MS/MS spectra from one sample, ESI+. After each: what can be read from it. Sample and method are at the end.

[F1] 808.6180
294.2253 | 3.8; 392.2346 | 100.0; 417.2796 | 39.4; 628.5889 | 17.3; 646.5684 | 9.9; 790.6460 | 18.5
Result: The ion is C47H87NO7P+. Likely class: Glycerophospholipids. A better scan would help confirm this. Confidence 0.95. Eluted at 61.4 min.
Fragment ions: 392.2346 C22H35NO3P+ | 417.2796 C29H37O2+

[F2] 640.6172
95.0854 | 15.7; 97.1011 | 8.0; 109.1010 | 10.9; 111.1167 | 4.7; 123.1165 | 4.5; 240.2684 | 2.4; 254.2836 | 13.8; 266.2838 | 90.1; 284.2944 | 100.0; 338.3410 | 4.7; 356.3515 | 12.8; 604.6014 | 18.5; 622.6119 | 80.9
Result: A weak lead: Cer 40:0;O3, C40H81NO4, [M+H]+. Confidence 0.51. Eluted at 61.0 min.
Fragment ions: 95.0854 C7H11+ | 97.1011 C7H13+ | 109.1010 C8H13+ | 111.1167 C8H15+ | 123.1165 C9H15+ | 254.2836 C17H36N+ | 266.2838 C18H36N+ | 284.2944 C18H38NO+ | 338.3410 C22H44NO+ | 356.3515 C22H46NO2+ | 604.6014 C40H78NO2+ (2 H2O lost) | 622.6119 C40H80NO3+ (H2O lost)

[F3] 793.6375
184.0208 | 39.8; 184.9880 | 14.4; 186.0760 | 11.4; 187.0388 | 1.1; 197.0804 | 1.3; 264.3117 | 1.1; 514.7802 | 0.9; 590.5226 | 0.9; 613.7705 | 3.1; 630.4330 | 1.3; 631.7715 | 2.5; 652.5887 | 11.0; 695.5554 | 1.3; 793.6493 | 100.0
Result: The ion is C43H90N2O8P+. A better scan would help confirm this. Eluted at 59.7 min.

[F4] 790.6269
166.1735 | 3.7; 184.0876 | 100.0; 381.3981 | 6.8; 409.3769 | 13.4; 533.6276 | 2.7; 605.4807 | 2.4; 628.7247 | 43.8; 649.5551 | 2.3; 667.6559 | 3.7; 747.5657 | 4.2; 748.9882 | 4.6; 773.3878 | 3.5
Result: Ion formula probably C44H89NO8P+. Likely class: Glycerophospholipids. Confidence 0.89. Eluted at 60.0 min.

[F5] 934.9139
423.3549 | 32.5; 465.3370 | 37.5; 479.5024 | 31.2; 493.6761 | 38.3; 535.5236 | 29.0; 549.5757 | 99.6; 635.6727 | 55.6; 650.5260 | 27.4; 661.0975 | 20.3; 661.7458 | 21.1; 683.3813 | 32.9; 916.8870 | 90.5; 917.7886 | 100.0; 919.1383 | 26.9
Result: Ion formula probably C60H120NO5+. A better scan would help confirm this. Eluted at 73.1 min.

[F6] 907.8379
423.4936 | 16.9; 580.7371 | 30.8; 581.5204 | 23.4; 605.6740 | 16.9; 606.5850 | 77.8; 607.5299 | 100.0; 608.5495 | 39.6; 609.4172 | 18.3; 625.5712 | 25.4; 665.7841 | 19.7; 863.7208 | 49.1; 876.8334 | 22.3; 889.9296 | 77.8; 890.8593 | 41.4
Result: Ion formula probably C56H111N2O6+. This ion alone may not settle the call. Eluted at 72.3 min.

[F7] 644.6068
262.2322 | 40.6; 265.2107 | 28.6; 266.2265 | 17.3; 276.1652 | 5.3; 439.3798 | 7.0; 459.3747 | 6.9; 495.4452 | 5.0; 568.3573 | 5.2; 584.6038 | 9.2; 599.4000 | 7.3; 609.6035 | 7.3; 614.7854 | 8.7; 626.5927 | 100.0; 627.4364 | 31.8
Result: Ion formula probably C39H80NO5+. The selected precursor is its M+2 isotope peak. Eluted at 65.3 min.

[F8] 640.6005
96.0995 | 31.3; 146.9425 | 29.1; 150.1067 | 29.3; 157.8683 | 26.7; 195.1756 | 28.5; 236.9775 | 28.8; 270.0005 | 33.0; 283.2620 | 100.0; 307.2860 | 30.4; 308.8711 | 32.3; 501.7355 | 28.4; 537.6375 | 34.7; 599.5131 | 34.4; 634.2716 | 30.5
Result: Ion formula probably C43H78NO2+. Eluted at 73.0 min.

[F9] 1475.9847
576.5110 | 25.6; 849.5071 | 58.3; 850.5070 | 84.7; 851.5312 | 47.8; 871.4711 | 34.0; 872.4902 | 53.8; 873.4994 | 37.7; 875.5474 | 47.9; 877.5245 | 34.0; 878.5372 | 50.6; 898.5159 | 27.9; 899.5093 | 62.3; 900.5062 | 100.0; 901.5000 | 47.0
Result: Ion formula probably C81H146NaO17P2+. A better scan would help confirm this. Some main peaks are unassigned, so the spectrum may be mixed. Eluted at 66.0 min.

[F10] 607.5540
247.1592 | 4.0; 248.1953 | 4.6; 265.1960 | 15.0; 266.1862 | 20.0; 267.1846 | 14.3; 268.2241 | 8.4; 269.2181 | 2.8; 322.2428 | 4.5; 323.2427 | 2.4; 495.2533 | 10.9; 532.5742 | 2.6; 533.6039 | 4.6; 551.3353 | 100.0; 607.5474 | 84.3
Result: Ion formula probably C39H73O4+. The selected precursor is its M+2 isotope peak. Eluted at 58.2 min.

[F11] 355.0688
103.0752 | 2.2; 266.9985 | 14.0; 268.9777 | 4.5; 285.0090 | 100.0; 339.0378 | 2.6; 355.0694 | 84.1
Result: Reads as siloxane background ion. Confidence 0.95. Eluted at 82.1 min.

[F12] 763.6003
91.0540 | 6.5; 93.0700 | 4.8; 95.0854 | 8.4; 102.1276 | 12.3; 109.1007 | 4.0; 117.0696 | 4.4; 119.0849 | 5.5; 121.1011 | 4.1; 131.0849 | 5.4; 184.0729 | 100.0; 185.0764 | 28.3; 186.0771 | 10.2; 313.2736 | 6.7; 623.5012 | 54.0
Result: Fragments with one fitting formula: 131.0849 C10H11+, 119.0849 C9H11+, 102.1276 C6H16N+, 95.0854 C7H11+, 91.0540 C7H7+. Eluted at 78.5 min.

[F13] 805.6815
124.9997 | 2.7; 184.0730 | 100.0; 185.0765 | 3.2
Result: Ion formula probably C45H94N2O7P+. Confidence 0.74. Eluted at 58.3 min.
Fragment ions: 184.0730 C5H15NO4P+

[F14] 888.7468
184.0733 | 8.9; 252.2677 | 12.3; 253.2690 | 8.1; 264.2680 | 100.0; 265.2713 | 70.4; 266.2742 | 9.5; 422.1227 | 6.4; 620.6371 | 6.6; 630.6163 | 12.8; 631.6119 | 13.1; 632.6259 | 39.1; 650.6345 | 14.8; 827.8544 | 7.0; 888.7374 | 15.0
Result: A weak lead: HexCer 45:0;O4, C51H101NO10, [M+H]+. Eluted at 62.7 min.

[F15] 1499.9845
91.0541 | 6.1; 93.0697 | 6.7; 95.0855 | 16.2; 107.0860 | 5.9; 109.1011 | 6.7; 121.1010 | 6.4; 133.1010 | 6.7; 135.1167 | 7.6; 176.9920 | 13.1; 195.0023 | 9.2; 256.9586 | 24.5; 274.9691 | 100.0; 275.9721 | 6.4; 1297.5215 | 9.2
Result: Fragments with one fitting formula: 135.1167 C10H15+, 133.1010 C10H13+, 121.1010 C9H13+, 109.1011 C8H13+, 107.0860 C8H11+, 95.0855 C7H11+, 93.0697 C7H9+, 91.0541 C7H7+. Eluted at 65.8 min.

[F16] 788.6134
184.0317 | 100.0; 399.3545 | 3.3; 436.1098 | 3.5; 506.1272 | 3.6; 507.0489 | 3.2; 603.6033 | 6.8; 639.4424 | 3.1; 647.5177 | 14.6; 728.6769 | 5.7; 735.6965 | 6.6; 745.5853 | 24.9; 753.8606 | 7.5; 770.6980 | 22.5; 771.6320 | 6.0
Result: Likely the lipid PC 36:1 (C44H86NO8P, [M+H]+). Confidence 0.74. Eluted at 88.9 min.

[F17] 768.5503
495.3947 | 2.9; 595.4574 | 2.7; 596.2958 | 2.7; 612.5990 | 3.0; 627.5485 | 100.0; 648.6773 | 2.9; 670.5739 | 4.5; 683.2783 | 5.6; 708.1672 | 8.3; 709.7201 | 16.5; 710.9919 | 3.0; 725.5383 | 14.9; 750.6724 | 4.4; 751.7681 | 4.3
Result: A weak lead: PA 40:5, C43H75O8P, [M+NH4]+. Confidence 0.58. Eluted at 87.8 min.
Fragment ions: 627.5485 C38H76O4P+ | 725.5383 C41H76NO7P+•

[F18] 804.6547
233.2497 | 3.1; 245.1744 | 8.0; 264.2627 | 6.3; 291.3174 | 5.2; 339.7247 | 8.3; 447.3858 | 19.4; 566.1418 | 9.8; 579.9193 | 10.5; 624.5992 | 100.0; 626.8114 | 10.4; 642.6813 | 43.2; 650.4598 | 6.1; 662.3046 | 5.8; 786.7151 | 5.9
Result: Ion formula probably C45H90NO10+. Eluted at 56.3 min.

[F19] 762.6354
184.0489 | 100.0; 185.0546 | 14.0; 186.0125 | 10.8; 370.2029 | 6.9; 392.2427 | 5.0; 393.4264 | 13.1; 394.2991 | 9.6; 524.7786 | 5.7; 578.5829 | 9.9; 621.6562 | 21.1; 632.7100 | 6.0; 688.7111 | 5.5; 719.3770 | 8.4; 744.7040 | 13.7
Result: Ion formula probably C43H89NO7P+. Likely class: Glycerophospholipids. Confidence 0.69. Eluted at 64.4 min.
Fragment ions: 621.6562 C42H85O2+

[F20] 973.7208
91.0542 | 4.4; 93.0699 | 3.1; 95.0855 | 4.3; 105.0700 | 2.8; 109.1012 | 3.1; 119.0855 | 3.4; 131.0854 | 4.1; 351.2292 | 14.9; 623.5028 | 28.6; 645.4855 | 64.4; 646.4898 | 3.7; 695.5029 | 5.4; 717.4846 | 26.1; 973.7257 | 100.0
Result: Ion formula probably C63H98NaO6+. Eluted at 69.0 min.
Fragment ions: 91.0542 C7H7+ | 93.0699 C7H9+ | 95.0855 C7H11+ | 105.0700 C8H9+ | 109.1012 C8H13+ | 119.0855 C9H11+ | 131.0854 C10H11+ | 351.2292 C22H32NaO2+ | 717.4846 C47H66NaO4+ | 973.7257 C63H98NaO6+ precursor

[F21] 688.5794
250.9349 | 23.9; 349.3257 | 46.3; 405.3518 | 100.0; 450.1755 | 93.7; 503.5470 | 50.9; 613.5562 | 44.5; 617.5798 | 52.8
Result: Ion formula probably C43H76NO5+. The selected precursor is its M+2 isotope peak. Eluted at 60.8 min.

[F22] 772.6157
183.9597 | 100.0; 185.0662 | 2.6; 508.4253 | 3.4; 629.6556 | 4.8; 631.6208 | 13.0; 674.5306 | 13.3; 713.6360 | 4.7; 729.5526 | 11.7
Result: Ion formula probably C44H87NO7P+. Some main peaks are unassigned, so the spectrum may be mixed. Eluted at 56.6 min.

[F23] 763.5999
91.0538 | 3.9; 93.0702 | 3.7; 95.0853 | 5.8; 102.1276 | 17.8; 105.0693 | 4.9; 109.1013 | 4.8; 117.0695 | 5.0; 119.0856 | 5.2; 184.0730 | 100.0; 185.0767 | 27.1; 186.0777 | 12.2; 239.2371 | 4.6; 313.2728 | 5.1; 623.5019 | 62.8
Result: Fragments with one fitting formula: 119.0856 C9H11+, 102.1276 C6H16N+, 95.0853 C7H11+. Eluted at 79.6 min.

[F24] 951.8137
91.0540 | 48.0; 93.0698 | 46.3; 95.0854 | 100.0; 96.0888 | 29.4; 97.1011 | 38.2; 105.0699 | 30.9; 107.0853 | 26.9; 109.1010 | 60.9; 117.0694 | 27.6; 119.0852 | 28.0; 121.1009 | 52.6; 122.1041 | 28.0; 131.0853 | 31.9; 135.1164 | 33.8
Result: Ion formula probably C65H107O4+. Eluted at 70.4 min.
Fragment ions: 91.0540 C7H7+ | 93.0698 C7H9+ | 95.0854 C7H11+ | 97.1011 C7H13+ | 105.0699 C8H9+ | 107.0853 C8H11+ | 109.1010 C8H13+ | 117.0694 C9H9+ | 119.0852 C9H11+ | 121.1009 C9H13+ | 131.0853 C10H11+ | 135.1164 C10H15+

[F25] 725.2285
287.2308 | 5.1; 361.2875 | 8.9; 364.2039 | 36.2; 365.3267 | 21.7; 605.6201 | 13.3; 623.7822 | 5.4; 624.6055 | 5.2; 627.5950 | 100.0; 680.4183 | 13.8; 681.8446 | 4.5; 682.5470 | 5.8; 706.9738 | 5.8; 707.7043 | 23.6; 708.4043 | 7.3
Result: Ion formula probably C33H41O18+. A better scan would help confirm this. Some main peaks are unassigned, so the spectrum may be mixed. Eluted at 61.1 min.

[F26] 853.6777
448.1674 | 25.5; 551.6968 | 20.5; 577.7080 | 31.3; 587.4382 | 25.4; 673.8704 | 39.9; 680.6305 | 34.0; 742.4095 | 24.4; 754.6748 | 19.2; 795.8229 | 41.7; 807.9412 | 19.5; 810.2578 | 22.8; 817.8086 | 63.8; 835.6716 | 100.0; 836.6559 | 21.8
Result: Mass differences fit NH3 to 836.6559, H2O to 835.6716. Eluted at 66.5 min.

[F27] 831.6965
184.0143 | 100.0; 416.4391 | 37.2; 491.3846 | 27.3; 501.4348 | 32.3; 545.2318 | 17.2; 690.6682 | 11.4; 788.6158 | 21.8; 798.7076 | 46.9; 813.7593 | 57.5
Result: Ion formula probably C47H96N2O7P+. A better scan would help confirm this. Eluted at 58.4 min.

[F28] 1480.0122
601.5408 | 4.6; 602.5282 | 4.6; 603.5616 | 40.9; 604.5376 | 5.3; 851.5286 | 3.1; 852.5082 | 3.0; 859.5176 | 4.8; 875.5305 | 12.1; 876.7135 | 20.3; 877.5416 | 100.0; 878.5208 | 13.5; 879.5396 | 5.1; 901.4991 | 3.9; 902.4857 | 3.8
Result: Ion formula probably C81H150NaO17P2+. A better scan would help confirm this. Some main peaks are unassigned, so the spectrum may be mixed. Eluted at 68.8 min.

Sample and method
Sample origin: Mus musculus
Mass spectrometer: LTQ Orbitrap Velos
Time: 2 days
Method: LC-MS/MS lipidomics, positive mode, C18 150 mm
Strain: C57BL/6J
Treatment: West Nile virus E218A mutant
Extract: MPLEx chloroform/methanol, lipid phase
Material: brain cortex
Data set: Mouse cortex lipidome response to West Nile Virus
